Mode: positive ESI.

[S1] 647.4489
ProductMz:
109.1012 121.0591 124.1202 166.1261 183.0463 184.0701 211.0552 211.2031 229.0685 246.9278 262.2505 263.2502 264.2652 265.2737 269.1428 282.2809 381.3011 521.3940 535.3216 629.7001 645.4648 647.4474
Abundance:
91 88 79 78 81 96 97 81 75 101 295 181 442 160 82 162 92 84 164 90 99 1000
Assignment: Best ion formula, uncertain: C36H64NaO8+. This ion alone may not settle the call. Some main peaks are unassigned, so the spectrum may be mixed. RT = 10.0 min

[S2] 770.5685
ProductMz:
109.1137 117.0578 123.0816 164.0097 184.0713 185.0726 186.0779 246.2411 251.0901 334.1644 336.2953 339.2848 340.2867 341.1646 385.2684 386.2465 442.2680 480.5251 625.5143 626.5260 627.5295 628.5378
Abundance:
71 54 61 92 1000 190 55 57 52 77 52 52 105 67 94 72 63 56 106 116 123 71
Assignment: Best ion formula, uncertain: C43H81NO8P+. RT = 9.4 min

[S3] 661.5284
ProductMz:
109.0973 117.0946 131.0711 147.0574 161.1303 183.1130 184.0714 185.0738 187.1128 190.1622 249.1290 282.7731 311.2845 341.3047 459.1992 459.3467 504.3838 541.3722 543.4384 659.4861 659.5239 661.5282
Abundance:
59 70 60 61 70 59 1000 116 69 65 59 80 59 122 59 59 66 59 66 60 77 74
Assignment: Best ion formula, uncertain: C36H74N2O6P+. RT = 9.3 min

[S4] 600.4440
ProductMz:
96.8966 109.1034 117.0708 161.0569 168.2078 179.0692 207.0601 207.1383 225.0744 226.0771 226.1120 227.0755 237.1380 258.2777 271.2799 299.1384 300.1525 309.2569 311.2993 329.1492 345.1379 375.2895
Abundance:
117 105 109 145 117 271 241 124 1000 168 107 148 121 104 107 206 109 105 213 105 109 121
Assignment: Best ion formula, uncertain: C33H62NO8+. A better scan would help confirm this. RT = 9.4 min

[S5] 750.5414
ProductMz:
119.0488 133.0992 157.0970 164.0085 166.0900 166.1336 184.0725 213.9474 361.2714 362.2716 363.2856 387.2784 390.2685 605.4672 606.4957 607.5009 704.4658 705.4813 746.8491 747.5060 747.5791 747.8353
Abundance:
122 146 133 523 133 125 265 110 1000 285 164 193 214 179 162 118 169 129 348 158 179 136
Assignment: Best ion formula, uncertain: C41H78NNaO7P+. RT = 12.1 min.
Peak assignments: 119.0488 = C8H7O+; 164.0085 = C2H8NNaO4P+; 361.2714 = C21H38NaO3+; 363.2856 = C21H40NaO3+; 606.4957 = C35H70NNaO3P+; 705.4813 = C39H71NaO7P+ (C2H7N lost)

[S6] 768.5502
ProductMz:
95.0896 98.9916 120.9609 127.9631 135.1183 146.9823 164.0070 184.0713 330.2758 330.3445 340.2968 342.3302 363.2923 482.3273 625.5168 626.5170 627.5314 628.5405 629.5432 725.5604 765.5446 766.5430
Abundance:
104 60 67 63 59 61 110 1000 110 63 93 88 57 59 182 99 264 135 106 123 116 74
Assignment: Best ion formula, uncertain: C43H79NO8P+. RT = 9.9 min

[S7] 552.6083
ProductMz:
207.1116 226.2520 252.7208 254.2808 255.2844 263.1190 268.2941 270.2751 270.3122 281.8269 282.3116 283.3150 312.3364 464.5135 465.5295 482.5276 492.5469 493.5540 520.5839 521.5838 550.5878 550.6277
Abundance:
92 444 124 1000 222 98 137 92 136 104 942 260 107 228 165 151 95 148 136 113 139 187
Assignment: Composition C37H78NO+; not identified further. Some main peaks are unassigned, so the spectrum may be mixed. RT = 11.9 min

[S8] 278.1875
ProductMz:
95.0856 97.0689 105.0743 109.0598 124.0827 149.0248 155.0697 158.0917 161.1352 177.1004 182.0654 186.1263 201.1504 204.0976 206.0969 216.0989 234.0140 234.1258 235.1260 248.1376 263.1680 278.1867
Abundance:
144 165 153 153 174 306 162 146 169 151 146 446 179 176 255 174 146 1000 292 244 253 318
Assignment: Best ion formula, uncertain: C20H24N+. A better scan would help confirm this. Some main peaks are unassigned, so the spectrum may be mixed. RT = 11.4 min

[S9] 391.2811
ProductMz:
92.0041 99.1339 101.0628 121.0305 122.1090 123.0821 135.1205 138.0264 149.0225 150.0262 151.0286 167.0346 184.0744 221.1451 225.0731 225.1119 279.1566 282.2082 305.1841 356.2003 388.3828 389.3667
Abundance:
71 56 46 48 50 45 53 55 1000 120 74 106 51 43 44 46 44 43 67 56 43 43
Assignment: Likely formula C24H38O4 ([M+H]+, ion C24H39O4+). Likely class: Benzene and substituted derivatives. RT = 8.9 min.
Peak assignments: 149.0225 = C8H5O3+; 167.0346 = C8H7O4+; 225.1119 = C12H17O4+

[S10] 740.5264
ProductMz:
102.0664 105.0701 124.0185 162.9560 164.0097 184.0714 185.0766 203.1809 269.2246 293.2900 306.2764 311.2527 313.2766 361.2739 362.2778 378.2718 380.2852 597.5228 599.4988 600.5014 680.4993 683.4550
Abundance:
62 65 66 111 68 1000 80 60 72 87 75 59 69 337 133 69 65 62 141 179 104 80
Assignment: Best ion formula, uncertain: C41H75NO8P+. RT = 9.5 min

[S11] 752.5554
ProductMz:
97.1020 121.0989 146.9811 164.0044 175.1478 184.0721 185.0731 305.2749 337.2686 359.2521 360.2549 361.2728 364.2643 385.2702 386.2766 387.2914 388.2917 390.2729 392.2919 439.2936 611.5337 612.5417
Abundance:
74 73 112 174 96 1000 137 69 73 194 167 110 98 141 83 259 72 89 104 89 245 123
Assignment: Best ion formula, uncertain: C43H79NO7P+. Likely class: Glycerophospholipids. RT = 9.3 min.
Peak assignments: 97.1020 = C7H13+; 175.1478 = C13H19+; 360.2549 = C22H34NO3+; 361.2728 = C23H37O3+; 364.2643 = C25H34NO+; 385.2702 = C18H42O6P+; 392.2919 = C20H43NO4P+

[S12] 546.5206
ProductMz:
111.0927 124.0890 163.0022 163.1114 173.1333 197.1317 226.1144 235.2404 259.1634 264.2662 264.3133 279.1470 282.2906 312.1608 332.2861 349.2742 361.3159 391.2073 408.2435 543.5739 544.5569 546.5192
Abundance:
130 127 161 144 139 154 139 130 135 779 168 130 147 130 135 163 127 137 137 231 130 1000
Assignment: Composition C34H69NNaO2+; not identified further. This ion alone may not settle the call. RT = 12.0 min

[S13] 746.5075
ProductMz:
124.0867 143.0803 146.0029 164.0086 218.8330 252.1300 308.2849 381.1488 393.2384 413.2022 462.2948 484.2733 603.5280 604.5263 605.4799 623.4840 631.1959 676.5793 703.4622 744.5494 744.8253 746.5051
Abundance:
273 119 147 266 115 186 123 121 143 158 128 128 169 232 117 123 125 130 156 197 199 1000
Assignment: Best ion formula, uncertain: C41H74NNaO7P+. RT = 11.4 min

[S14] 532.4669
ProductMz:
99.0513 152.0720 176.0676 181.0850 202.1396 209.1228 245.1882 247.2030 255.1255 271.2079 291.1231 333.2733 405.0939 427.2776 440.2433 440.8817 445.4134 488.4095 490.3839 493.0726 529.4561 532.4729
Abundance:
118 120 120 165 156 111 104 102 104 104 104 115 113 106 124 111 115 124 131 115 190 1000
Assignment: Best ion formula, uncertain: C32H63NNaO3+. This ion alone may not settle the call. RT = 10.2 min

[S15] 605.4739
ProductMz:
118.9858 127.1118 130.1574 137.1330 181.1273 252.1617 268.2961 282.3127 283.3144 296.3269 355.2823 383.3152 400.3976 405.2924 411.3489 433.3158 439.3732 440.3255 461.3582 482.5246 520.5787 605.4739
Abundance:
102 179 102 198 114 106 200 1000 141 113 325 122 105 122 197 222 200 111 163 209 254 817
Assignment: Best ion formula, uncertain: C35H66NaO6+. Some main peaks are unassigned, so the spectrum may be mixed. RT = 11.8 min

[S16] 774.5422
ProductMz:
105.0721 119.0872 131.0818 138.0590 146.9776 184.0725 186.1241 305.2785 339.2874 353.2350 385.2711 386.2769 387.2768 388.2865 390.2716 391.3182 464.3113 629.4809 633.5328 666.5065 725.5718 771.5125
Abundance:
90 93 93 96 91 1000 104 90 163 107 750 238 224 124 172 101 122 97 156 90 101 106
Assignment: Best ion formula, uncertain: C45H77NO7P+. Likely class: Glycerophospholipids. RT = 9.9 min.
Peak assignments: 353.2350 = C23H31NO2+•; 385.2711 = C18H42O6P+; 388.2865 = C24H38NO3+; 464.3113 = C23H47NO6P+

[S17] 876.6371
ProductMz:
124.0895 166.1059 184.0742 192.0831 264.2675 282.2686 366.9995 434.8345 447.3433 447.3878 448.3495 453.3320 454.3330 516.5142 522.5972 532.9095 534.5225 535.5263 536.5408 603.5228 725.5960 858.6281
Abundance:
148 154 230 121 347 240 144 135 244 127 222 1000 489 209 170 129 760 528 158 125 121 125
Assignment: Best ion formula, uncertain: C47H90NO13+. RT = 10.0 min

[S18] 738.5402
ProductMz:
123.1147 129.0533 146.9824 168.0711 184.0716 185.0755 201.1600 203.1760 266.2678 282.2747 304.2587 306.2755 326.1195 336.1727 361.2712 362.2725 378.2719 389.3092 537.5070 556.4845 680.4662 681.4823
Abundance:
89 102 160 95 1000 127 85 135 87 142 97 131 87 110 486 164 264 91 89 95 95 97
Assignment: Best ion formula, uncertain: C42H77NO7P+. RT = 8.9 min

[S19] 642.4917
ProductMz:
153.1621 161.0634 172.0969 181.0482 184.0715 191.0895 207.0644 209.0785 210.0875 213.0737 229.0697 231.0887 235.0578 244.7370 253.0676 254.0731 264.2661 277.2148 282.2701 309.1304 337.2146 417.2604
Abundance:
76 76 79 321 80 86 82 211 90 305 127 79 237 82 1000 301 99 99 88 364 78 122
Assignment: Likely formula C36H64O8 ([M+NH4]+, ion C36H68NO8+). RT = 10.1 min

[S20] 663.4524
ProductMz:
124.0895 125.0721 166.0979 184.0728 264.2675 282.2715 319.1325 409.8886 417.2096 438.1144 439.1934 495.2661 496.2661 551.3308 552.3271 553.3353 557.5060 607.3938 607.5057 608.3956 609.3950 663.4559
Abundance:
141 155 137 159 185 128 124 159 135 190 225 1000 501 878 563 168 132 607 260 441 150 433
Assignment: [M+H]+ of C42H63O4P; a weak lead is Tris(2,4-di-tert-butylphenyl)phosphate, CC(C)(C)c1ccc(OP(=O)(Oc2ccc(C(C)(C)C)cc2C(C)(C)C)Oc2ccc(C(C)(C)C)cc2C(C)(C)C)c(C(C)(C)C)c1 or something close to it. RT = 11.0 min

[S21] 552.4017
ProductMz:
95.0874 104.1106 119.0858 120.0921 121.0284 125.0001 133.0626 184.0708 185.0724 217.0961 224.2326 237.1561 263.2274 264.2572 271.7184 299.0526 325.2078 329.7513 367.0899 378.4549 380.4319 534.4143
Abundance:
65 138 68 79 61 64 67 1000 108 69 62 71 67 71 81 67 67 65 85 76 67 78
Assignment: Composition C28H59NO7P+; not identified further. RT = 7.8 min

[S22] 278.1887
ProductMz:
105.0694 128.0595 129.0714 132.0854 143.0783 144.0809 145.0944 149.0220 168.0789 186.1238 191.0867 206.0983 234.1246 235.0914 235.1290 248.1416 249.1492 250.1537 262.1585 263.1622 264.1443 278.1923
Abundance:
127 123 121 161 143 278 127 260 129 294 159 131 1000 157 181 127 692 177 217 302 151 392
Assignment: Best ion formula, uncertain: C20H24N+. Some main peaks are unassigned, so the spectrum may be mixed. RT = 10.9 min

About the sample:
Sample origin: Homo sapiens
MS platform: maXis
Preparation in this study: Sputum metabolites extracted with ethyl acetate and methanol; LC-MS/MS on a maXis qTOF; molecular networking in GNPS.
Clinical group: cystic fibrosis
Material: sputum
Study: Rapid Response CF94
Tags: Cystic Fibrosis
Accession: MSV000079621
